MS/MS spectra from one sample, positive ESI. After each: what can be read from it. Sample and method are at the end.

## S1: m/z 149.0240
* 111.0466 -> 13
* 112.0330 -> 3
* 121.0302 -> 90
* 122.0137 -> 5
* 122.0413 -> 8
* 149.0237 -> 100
Best ion formula, uncertain: C8H5O3+. This scan alone may not settle the call. RT = 380 s

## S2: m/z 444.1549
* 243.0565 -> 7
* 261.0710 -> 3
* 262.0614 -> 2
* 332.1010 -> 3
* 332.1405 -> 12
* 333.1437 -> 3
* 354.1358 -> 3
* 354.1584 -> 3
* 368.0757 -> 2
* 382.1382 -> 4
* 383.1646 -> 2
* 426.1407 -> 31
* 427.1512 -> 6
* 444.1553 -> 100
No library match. Formula candidates: C25H22N3O5+ 0.56. Assuming C25H22N3O5+: fragment formulas: 426.1407 C25H20N3O4+, 354.1584 C23H20N3O+, 332.1405 C20H18N3O2+, 332.1010 C19H14N3O3+, 262.0614 C15H8N3O2+. RT = 245 s

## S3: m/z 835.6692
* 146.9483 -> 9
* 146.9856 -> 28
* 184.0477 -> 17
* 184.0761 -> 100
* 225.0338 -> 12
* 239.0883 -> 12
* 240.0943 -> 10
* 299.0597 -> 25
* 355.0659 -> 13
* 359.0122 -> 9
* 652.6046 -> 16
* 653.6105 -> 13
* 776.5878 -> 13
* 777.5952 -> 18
Best ion formula, uncertain: C49H92N2O6P+. RT = 472 s.
Peaks: 777.5952 C45H82N2O6P+ (C4H10 lost); 776.5878 C46H83NO6P+ (C3H9N lost); 652.6046 C44H78NO2+ (C5H14NO4P lost); 184.0761 C12H10NO+; 146.9483 C3O5P+

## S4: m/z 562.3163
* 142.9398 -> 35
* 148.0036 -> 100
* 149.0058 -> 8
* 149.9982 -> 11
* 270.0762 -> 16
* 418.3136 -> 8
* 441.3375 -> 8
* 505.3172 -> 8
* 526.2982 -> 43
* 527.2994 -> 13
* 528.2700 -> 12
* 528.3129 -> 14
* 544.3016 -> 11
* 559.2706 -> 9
Best ion formula, uncertain: C29H49NNaO6S+. RT = 317 s.
Peaks: 544.3016 C29H47NNaO5S+ (H2O lost); 149.9982 C5H5NNaOS+; 142.9398 C2NaO4S+

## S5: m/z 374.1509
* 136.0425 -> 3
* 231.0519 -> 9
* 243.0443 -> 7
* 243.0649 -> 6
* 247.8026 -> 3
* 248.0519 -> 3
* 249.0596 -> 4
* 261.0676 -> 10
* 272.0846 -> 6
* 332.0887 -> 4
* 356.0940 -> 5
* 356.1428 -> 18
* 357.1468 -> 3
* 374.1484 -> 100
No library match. Formula candidates: C19H21FN3O4+ 0.67. Top candidate: [M+H]+ of C19H20FN3O4. Assuming C19H21FN3O4+: main product ions: 356.1428 C19H19FN3O3+, 272.0846 C14H11FN3O2+, 243.0649 C14H11O4+, 243.0443 C14H8FO3+. Precursor loses H2O to 356.1428. RT = 242 s

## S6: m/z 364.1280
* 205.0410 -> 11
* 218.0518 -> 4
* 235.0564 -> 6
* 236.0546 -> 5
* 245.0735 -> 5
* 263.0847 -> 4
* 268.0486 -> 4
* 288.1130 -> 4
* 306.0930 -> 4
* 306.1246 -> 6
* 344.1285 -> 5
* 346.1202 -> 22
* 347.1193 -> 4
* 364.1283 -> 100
C17H19FN3O5+; most likely C17H18FN3O5 as [M+H]+. No structure assigned. This scan alone may not settle the call. RT = 170 s.
Peaks: 364.1283 C17H19FN3O5+ precursor; 346.1202 C17H17FN3O4+ (H2O lost); 306.1246 C15H17FN3O3+ (C2H2O2 lost); 288.1130 C15H15FN3O2+ (C2H4O3 lost); 245.0735 C13H10FN2O2+ (C4H9NO3 lost); 236.0546 C11H10NO5+ (C6H9FN2 lost); 235.0564 C16H8FO+ (CH11N3O4 lost); 205.0410 C10H6FN2O2+ (C7H13NO3 lost)

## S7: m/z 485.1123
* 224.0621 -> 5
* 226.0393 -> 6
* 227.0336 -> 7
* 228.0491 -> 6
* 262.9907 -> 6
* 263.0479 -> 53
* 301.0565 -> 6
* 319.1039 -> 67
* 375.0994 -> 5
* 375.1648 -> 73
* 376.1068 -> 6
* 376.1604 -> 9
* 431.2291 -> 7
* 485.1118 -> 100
Best ion formula, uncertain: C23H21F3N2NaO3S+. This ion alone may not settle the call. RT = 422 s

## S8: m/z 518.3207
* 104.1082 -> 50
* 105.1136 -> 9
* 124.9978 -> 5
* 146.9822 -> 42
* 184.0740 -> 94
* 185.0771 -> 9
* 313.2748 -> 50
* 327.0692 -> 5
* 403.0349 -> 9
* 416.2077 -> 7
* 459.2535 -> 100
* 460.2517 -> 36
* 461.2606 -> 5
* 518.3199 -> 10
Composition C24H50NNaO7P+; not identified further. RT = 356 s.
Peaks: 518.3199 C24H50NNaO7P+ precursor; 313.2748 C19H37O3+; 146.9822 C2H5NaO4P+; 104.1082 C5H14NO+

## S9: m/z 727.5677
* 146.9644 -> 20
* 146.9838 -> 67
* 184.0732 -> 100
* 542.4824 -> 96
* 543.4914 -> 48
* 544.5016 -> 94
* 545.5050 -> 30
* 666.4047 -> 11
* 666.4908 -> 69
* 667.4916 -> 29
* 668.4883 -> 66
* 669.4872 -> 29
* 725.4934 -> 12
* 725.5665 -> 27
Best ion formula, uncertain: C39H81N2NaO6P+. RT = 457 s.
Peaks: 669.4872 C35H71N2NaO6P+ (C4H10 lost); 146.9838 C4H4O4P+

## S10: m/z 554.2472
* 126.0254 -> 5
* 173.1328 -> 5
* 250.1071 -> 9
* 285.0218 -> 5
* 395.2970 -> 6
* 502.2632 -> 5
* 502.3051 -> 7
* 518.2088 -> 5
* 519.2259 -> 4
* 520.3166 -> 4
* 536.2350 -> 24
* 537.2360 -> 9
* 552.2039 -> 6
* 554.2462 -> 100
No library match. No confident formula. Precursor loses H2O to 536.2350. By mass alone: 173.1328 C13H17+. RT = 264 s

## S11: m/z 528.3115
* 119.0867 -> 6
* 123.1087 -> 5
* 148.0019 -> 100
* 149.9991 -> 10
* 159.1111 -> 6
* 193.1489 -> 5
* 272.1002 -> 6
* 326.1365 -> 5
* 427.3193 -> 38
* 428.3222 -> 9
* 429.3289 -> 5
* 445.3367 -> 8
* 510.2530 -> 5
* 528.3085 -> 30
Best ion formula, uncertain: C29H47NNaO4S+. This ion alone may not settle the call. RT = 303 s.
Peaks: 528.3085 C29H47NNaO4S+ precursor; 119.0867 C9H11+

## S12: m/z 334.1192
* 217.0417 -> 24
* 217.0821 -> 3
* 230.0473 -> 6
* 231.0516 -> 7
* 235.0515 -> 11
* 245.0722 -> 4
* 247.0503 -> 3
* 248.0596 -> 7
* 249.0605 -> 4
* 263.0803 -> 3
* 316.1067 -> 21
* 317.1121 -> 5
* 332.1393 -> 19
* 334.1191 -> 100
C16H17FN3O4+; most likely C16H16FN3O4 as [M+H]+. No structure assigned. RT = 209 s.
Peaks: 334.1191 C16H17FN3O4+ precursor; 316.1067 C16H15FN3O3+ (H2O lost); 248.0596 C15H7FN3+ (CH10O4 lost); 247.0503 C12H8FN2O3+ (C4H9NO lost); 217.0417 C11H6FN2O2+ (C5H11NO2 lost)
Candidates for C16H16FN3O4 [M+H]+, with the chance of each: 17% O=CNCCNc1cc2c(cc1F)c(=O)c(C(=O)O)cn2C1CC1 (in silico); 8% CC1COc2c(N3CC(N)C3)c(F)cc3c(=O)c(C(=O)O)cn1c23; 75% other

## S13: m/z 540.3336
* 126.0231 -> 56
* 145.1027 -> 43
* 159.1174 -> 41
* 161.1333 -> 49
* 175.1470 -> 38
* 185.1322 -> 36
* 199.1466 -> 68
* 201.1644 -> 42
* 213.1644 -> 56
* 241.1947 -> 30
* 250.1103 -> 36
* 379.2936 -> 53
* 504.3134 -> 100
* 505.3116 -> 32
C29H50NO6S+; most likely C29H51NO7S as [M+H-H2O]+. No structure assigned. This scan alone may not settle the call. RT = 273 s.
Peaks: 504.3134 C29H46NO4S+ (2 H2O lost); 250.1103 C10H20NO4S+; 241.1947 C18H25+; 213.1644 C16H21+; 201.1644 C15H21+; 199.1466 C15H19+; 185.1322 C14H17+; 175.1470 C13H19+; 161.1333 C12H17+; 159.1174 C12H15+; 126.0231 C2H8NO3S+
Candidates for C29H51NO7S [M+H-H2O]+, with the chance of each: 12% CC(CCCC(C)C1C(O)CC2C3C(O)CC4CC(O)CCC4(C)C3CCC21C)C(=O)NCCS(=O)(=O)O (in silico); 4% CC(CCCC(C)C1CCC2C3C(O)CC4CC(O)CCC4(C)C3CC(O)C12C)C(=O)NCCS(=O)(=O)O; 84% other

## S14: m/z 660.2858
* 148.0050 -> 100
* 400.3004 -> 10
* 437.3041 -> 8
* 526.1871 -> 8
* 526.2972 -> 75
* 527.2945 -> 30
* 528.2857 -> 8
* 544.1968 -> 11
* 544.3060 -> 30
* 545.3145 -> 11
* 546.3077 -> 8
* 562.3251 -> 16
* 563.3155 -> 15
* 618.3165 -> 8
Best ion formula, uncertain: C29H51NNaO10S2+. RT = 271 s.
Peaks: 563.3155 C29H48NaO9+ (H3NOS2 lost); 544.1968 C23H39NNaO8S2+ (C6H12O2 lost); 528.2857 C23H46NO10S+ (C6H5NaS lost); 526.1871 C23H37NNaO7S2+ (C6H14O3 lost)

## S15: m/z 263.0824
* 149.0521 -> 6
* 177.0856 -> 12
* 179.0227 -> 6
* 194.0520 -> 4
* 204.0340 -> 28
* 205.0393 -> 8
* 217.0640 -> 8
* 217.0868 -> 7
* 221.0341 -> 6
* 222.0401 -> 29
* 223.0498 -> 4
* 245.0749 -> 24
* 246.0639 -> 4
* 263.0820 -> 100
Best ion formula, uncertain: C13H12FN2O3+. RT = 213 s

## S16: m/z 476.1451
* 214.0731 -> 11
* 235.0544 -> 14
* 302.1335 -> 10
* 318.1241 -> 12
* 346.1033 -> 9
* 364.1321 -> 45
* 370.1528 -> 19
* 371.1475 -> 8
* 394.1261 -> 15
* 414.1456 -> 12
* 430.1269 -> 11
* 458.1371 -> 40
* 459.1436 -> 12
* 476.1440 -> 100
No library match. Formula candidates: C25H22N3O7+ 0.21. Precursor loses H2O to 458.1371. RT = 216 s

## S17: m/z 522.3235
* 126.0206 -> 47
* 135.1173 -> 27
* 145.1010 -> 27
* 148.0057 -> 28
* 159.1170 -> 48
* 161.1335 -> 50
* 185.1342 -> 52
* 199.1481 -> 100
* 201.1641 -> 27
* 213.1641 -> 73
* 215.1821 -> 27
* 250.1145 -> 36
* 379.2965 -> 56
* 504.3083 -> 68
C29H48NO5S+; most likely C29H51NO7S as [M+H-2H2O]+. No structure assigned. RT = 273 s.
Peaks: 379.2965 C27H39O+ (C2H9NO4S lost); 215.1821 C13H27S+; 213.1641 C16H21+; 201.1641 C15H21+; 199.1481 C15H19+; 185.1342 C11H21S+; 161.1335 C12H17+; 159.1170 C12H15+; 148.0057 C4H6NO3S+; 145.1010 C11H13+; 135.1173 C10H15+; 126.0206 C2H8NO3S+

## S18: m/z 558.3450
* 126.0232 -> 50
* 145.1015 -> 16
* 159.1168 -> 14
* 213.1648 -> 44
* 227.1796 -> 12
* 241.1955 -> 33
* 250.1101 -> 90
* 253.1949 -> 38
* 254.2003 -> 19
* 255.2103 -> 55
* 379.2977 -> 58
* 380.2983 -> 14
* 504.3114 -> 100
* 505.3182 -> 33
Tentatively CC(CCCC(C)C1CCC2C3C(O)CC4CC(O)CCC4(C)C3CC(O)C12C)C(=O)NCCS(=O)(=O)O or a related isomer (C29H51NO7S, [M+H]+). Likely class: Steroids and steroid derivatives. RT = 290 s.
Peaks: 505.3182 C26H49O7S+ (C3H3N lost); 504.3114 C29H46NO4S+ (3 H2O lost); 379.2977 C27H39O+ (C2H13NO6S lost); 255.2103 C19H27+; 253.1949 C19H25+; 250.1101 C10H20NO4S+; 241.1955 C18H25+; 227.1796 C17H23+; 159.1168 C12H15+; 145.1015 C11H13+; 126.0232 C2H8NO3S+
Candidates for C29H51NO7S [M+H]+, with the chance of each: 27% CC(CCCC(C)C1CCC2C3C(O)CC4CC(O)CCC4(C)C3CC(O)C12C)C(=O)NCCS(=O)(=O)O; 6% CC(CCCC(C)C1C(O)CC2C3C(O)CC4CC(O)CCC4(C)C3CCC21C)C(=O)NCCS(=O)(=O)O (in silico); 5% CC(CCCC(C)C1CCC2C3C(O)CC4CC(O)CC(O)C4(C)C3CCC12C)C(=O)NCCS(=O)(=O)O; 62% other

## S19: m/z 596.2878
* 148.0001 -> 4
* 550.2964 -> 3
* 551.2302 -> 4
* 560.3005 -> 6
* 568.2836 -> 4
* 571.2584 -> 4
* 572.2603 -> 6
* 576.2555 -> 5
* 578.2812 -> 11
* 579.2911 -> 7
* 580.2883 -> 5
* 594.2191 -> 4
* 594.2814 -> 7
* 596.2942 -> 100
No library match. No confident formula. Precursor loses H2O to 578.2812, C2H7N to 551.2302. RT = 304 s

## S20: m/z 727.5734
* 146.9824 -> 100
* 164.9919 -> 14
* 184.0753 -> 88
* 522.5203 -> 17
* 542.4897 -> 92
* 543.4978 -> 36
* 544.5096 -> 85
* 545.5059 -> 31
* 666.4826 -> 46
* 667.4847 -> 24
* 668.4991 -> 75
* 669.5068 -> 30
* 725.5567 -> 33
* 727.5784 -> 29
C39H81N2NaO6P+; most likely C39H81N2O6P as [M+Na]+. No structure assigned. Likely class: Sphingolipids. RT = 464 s.
Peaks: 727.5784 C39H81N2NaO6P+ precursor; 668.4991 C36H72NNaO6P+ (C3H9N lost); 184.0753 C12H10NO+

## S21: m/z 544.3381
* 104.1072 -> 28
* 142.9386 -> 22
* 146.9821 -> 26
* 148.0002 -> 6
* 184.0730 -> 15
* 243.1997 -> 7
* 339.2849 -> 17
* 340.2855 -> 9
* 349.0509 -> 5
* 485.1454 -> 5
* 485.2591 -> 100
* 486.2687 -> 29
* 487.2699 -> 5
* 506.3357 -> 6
C26H52NNaO7P+; most likely C26H52NO7P as [M+Na]+. No structure assigned. RT = 362 s.
Peaks: 485.2591 C23H43NaO7P+ (C3H9N lost); 340.2855 C20H38NO3+; 339.2849 C19H40NaO3+; 146.9821 C2H5NaO4P+; 104.1072 C5H14NO+

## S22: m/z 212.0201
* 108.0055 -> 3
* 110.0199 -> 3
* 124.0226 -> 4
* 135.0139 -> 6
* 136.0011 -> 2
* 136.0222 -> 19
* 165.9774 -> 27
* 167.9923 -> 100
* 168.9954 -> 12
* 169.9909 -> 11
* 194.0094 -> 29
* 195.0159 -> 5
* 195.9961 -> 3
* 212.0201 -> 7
[M+H]+ of C9H9NOS2, probably 2-(1,3-benzothiazol-2-ylsulfanyl)ethanol, OCCSc1nc2ccccc2s1. RT = 245 s.
Peaks: 212.0201 C9H10NOS2+ precursor; 194.0094 C9H8NS2+ (H2O lost); 167.9923 C7H6NS2+ (C2H4O lost); 165.9774 C7H4NS2+ (C2H6O lost); 136.0222 C7H6NS+ (*c1nc2ccccc2s1); 124.0226 C6H6NS+ (C3H4OS lost)
Candidates for C9H9NOS2 [M+H]+, with the chance of each: 72% 2-(1,3-benzothiazol-2-ylsulfanyl)ethanol, OCCSc1nc2ccccc2s1; 3% 1-(1,3-benzothiazol-2-ylsulfanyl)ethanol, CC(O)Sc1nc2ccccc2s1; 3% 2-(2,1-benzothiazol-3-ylsulfanyl)ethanol, OCCSc1snc2ccccc12; 22% other

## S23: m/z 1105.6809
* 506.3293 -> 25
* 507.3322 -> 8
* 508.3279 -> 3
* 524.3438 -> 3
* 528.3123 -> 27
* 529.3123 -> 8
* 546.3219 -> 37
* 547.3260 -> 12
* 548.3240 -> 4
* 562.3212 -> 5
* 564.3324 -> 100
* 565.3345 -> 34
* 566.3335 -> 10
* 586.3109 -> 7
Best ion formula, uncertain: C58H102N2NaO12S2+. Some main peaks are unassigned, so the spectrum may be mixed. RT = 323 s

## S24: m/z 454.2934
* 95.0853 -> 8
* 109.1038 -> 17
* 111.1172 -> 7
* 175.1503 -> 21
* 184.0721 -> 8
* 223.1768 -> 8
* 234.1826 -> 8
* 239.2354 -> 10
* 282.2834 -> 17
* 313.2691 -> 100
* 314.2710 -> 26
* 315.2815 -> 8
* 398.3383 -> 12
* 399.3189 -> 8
Composition C21H45NO7P+; not identified further. This scan alone may not settle the call. RT = 352 s

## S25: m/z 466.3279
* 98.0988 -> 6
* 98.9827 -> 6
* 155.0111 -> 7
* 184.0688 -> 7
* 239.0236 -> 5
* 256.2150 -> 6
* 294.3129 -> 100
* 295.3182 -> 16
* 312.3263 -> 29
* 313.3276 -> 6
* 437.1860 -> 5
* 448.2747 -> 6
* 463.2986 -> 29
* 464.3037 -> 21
A weak lead: LPE O-18:1, C23H48NO6P, [M+H]+. This scan alone may not settle the call. RT = 393 s.
Peaks: 312.3263 C20H42NO+ (C3H7O5P lost); 294.3129 C20H40N+ (C3H9O6P lost); 98.9827 H4O4P+

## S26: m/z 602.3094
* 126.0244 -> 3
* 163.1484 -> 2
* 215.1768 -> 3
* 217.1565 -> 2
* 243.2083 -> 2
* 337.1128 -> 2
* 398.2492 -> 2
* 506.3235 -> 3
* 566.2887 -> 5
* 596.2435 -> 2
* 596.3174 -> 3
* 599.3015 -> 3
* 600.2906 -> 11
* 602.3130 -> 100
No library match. No confident formula. Precursor loses 2 H2O to 566.2887. By mass alone: 163.1484 C12H19+. RT = 299 s

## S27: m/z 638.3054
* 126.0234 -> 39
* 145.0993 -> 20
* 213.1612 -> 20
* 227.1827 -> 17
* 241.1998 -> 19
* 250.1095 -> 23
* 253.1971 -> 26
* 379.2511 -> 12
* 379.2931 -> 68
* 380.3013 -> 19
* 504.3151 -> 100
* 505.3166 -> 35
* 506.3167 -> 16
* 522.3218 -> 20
Best ion formula, uncertain: C29H52NO10S2+. This ion alone may not settle the call. RT = 270 s.
Peaks: 250.1095 C10H20NO4S+; 241.1998 C15H29S+; 227.1827 C14H27S+

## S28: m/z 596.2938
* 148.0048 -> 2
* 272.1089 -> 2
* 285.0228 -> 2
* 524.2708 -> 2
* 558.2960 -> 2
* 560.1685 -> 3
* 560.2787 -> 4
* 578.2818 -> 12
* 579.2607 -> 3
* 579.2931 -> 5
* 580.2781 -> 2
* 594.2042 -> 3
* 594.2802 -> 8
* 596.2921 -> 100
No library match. No confident formula. Precursor loses H2O to 578.2818. RT = 299 s

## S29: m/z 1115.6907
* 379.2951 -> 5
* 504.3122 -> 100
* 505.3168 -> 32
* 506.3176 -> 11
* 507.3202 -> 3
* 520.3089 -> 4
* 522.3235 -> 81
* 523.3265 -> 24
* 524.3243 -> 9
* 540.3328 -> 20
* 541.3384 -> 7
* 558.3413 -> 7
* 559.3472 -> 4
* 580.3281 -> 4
Composition C58H103N2O14S2+; not identified further. RT = 296 s

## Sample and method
Source given for the study: animalia
Instrument: maXis
Preparation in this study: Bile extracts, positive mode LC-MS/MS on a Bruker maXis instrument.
Material: bile
Method: positive mode LC-MS/MS, maXis
Title: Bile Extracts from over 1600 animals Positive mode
